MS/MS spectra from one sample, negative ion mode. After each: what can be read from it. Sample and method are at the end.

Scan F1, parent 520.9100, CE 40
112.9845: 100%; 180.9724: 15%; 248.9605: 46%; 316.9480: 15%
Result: Likely inorganic or metal-containing ion. RT = 8.4 min

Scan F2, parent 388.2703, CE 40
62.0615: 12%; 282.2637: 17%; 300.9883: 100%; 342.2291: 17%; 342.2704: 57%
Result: Ion formula probably C20H38NO6-. RT = 8.5 min

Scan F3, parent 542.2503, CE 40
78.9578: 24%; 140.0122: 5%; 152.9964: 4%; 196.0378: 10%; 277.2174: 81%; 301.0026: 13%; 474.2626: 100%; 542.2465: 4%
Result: Ion formula probably C24H42NNaO9P-. Another ion of the same compound would help confirm this. RT = 8.5 min

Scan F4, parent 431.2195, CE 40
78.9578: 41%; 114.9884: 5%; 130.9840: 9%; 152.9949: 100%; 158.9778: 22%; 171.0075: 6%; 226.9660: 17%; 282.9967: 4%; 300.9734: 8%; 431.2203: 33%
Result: Tentatively the lipid LPA 18:3 (C21H37O7P, [M-H]-). The spectrum may be mixed. RT = 8.5 min.
Annotated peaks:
- 431.2203: precursor
- 152.9949: C3H6O5P-
- 78.9578: O3P-

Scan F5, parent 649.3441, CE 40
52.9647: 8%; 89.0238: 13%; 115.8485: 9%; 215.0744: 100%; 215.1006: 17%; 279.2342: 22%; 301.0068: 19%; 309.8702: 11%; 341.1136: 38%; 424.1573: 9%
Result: Ion formula probably C31H53O14-. Another ion of the same compound would help confirm this. Much of the strong signal is not assigned to this ion. RT = 8.5 min

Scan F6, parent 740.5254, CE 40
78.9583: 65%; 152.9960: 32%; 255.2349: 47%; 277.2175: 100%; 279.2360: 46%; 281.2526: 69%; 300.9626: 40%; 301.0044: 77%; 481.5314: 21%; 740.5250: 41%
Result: Ion formula probably C41H75NO8P-. RT = 8.5 min

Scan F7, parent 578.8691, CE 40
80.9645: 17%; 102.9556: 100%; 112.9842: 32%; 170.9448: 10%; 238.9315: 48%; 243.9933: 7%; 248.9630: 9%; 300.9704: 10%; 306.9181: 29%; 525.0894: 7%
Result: Likely inorganic or metal-containing ion. RT = 8.5 min

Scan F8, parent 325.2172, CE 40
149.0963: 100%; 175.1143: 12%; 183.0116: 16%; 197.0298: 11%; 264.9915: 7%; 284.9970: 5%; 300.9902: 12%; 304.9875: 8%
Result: Ranked ion formulas (unconfirmed): C22H29O2- 0.34; C14H33N2O4S- 0.09. The spectrum may be mixed. RT = 8.5 min

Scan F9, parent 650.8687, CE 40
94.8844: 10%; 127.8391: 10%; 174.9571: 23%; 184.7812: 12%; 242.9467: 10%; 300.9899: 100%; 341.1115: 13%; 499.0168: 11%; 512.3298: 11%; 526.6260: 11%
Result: Likely inorganic or metal-containing ion. A better scan would help confirm this. RT = 8.5 min

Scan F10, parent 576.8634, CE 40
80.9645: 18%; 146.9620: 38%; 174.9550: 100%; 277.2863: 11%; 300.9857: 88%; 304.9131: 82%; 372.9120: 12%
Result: Likely inorganic or metal-containing ion. The spectrum may be mixed. RT = 8.5 min

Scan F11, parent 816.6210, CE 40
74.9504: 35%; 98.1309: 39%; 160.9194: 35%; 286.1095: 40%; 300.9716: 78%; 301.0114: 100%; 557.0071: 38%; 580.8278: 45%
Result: Ion formula probably C45H86NO11-. RT = 8.5 min

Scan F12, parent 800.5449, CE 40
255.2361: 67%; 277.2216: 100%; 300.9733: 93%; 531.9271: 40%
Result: Ion formula C43H79NO10P-; adduct and structure open. Much of the strong signal is not assigned to this ion. RT = 8.5 min

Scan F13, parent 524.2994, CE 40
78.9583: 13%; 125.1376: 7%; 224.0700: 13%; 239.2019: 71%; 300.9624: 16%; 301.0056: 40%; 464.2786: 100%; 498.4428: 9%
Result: Ion formula C24H47NO9P-; adduct and structure open. RT = 8.5 min

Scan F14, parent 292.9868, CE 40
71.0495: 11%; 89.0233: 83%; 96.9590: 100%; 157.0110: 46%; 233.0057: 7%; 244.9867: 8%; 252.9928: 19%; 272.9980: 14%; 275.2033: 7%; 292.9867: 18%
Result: Unassigned. The spectrum may be mixed. RT = 8.5 min

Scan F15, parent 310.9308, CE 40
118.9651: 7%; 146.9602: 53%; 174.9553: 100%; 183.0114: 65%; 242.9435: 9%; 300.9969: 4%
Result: Likely inorganic or metal-containing ion. The spectrum may be mixed. RT = 8.5 min

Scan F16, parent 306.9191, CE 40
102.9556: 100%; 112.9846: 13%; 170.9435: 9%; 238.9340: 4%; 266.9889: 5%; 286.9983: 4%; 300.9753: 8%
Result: Likely inorganic or metal-containing ion. RT = 8.5 min

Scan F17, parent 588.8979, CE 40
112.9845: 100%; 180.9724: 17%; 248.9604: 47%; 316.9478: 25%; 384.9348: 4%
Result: Likely inorganic or metal-containing ion. RT = 8.5 min

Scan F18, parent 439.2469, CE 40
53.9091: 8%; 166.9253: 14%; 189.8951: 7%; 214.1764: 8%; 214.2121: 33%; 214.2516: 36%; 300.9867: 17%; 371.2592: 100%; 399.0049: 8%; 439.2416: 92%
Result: Ion formula probably C25H36NaO5-. Another ion of the same compound would help confirm this. RT = 8.5 min

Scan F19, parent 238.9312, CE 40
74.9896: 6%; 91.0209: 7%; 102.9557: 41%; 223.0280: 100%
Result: Reads as salt cluster ion (C3H3O6ClNa3-). A better scan would help confirm this. The spectrum may be mixed. RT = 8.5 min

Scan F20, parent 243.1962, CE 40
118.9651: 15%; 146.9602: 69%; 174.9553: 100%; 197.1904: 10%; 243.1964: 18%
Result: Likely inorganic or metal-containing ion. The spectrum may be mixed. RT = 8.5 min

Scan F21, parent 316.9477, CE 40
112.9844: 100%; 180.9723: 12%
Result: Reads as salt cluster ion (C5HO6F6Na2-). RT = 8.6 min

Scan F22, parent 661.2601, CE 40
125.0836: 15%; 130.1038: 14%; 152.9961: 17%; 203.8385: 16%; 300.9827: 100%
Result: Ranked ion formulas (unconfirmed): C24H45N4O15S- 0.17. RT = 8.6 min

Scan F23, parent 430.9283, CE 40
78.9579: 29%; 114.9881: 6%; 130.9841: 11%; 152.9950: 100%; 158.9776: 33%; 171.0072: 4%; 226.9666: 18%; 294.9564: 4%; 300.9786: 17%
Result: Likely inorganic or metal-containing ion. The spectrum may be mixed. RT = 8.6 min

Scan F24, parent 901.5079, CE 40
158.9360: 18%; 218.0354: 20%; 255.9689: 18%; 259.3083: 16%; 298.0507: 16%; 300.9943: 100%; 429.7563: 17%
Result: Tentatively the lipid PI 34:2 (C43H79O13P, [M-H+HCOONa]-). Another ion of the same compound would help confirm this. RT = 8.6 min.
Annotated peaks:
- 255.9689: C5H4O12-•

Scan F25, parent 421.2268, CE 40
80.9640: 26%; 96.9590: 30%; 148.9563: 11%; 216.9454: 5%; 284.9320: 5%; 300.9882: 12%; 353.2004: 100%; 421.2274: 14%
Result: Ion formula probably C20H37O7S-. The spectrum may be mixed. RT = 8.6 min

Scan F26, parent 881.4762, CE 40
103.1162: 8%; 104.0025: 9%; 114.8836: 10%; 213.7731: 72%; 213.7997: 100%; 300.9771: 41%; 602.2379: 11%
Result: Ion formula probably C44H73F3O12P-. Another ion of the same compound would help confirm this. Much of the strong signal is not assigned to this ion. RT = 8.6 min

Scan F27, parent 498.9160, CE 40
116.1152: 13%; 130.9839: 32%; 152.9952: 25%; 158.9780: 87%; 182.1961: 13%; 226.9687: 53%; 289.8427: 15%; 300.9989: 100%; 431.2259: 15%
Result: Likely inorganic or metal-containing ion. The spectrum may be mixed. RT = 8.6 min

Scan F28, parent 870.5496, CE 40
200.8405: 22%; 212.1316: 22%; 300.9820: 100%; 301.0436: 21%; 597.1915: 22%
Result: Ion formula probably C46H81NO12P-. RT = 8.6 min

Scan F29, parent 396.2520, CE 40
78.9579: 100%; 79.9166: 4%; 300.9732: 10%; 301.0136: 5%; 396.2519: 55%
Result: Ranked ion formulas (unconfirmed): C18H39NO6P- 0.63. If right, neutral C18H40NO6P, [M-H]-. RT = 8.6 min

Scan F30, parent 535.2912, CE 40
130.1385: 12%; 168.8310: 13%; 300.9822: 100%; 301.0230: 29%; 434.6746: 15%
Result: Ion formula probably C29H43O9-. Much of the strong signal is not assigned to this ion. RT = 8.6 min

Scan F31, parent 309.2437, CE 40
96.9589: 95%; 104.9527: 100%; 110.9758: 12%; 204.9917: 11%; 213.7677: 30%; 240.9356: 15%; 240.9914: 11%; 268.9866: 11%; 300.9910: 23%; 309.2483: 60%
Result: Ion formula probably C19H33O3-. The spectrum may be mixed. RT = 8.6 min

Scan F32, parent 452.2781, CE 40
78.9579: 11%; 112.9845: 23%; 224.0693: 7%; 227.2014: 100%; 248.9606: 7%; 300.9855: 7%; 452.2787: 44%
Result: Ion formula C21H43NO7P-; adduct and structure open. The spectrum may be mixed. RT = 8.6 min

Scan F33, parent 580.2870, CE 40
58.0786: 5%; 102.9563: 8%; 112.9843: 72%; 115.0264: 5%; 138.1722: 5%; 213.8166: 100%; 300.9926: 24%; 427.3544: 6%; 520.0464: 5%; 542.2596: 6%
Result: Ion formula probably C24H48NNaO11P-. Another ion of the same compound would help confirm this. Much of the strong signal is not assigned to this ion. RT = 8.6 min

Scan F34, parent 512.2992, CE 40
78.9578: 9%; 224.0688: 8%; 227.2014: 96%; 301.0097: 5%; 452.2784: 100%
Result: Ion formula C23H47NO9P-; adduct and structure open. A better scan would help confirm this. RT = 8.6 min

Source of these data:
Species: Triticum aestivum
Instrument: Thermo Q Exactive HF-X Orbitrap
Material: grain
Strain: Zhengmai 7698
Method: negative polarity, C18
Extract: 80% methanol
Sample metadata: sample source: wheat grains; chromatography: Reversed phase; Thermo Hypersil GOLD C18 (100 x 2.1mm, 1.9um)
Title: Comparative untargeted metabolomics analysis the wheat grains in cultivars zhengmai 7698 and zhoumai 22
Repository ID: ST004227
